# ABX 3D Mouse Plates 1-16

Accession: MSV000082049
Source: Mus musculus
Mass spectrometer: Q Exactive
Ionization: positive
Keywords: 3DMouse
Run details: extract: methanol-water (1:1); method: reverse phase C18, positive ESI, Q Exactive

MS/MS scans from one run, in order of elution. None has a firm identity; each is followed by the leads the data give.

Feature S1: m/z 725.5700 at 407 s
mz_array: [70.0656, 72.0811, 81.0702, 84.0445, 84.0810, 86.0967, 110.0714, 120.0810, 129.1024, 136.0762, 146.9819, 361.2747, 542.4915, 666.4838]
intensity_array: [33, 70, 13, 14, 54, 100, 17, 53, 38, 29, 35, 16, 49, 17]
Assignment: Low-mass fragments fit 129.1024 C6H13N2O+, 120.0810 C8H10N+, 86.0967 C5H12N+, 84.0810 C5H10N+, 72.0811 C4H10N+.

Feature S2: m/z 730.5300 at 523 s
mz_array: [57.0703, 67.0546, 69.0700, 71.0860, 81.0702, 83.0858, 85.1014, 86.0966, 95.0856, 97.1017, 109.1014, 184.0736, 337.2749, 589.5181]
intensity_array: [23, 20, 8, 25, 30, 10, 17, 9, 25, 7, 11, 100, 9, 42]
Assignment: Candidate ion formulas, none certain: C40H76NO8S+ (94% of fragment height). The first would be C40H75NO8S as [M+H]+. Assuming C40H76NO8S+: fragment formulas: 589.5181 C38H69O4+, 81.0702 C6H9+.

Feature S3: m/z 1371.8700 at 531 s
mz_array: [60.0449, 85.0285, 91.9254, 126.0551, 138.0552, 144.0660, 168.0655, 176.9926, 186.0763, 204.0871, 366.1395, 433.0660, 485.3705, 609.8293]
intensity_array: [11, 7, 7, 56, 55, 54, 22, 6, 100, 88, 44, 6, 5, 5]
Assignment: Low-mass fragments fit 144.0660 C6H10NO3+, 138.0552 C7H8NO2+, 126.0551 C6H8NO2+, 85.0285 C4H5O2+, 60.0449 C2H6NO+.

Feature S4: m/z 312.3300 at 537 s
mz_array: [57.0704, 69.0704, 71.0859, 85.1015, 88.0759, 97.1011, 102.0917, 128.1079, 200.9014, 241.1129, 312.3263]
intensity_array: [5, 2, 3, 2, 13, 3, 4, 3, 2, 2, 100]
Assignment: Low-mass fragments fit 102.0917 C5H12NO+, 97.1011 C7H13+, 88.0759 C4H10NO+, 71.0859 C5H11+, 57.0704 C4H9+.

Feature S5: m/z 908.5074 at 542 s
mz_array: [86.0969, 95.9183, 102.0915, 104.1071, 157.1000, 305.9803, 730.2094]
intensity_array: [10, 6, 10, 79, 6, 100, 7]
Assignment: Low-mass fragments fit 104.1071 C5H14NO+, 102.0915 C5H12NO+, 86.0969 C5H12N+.
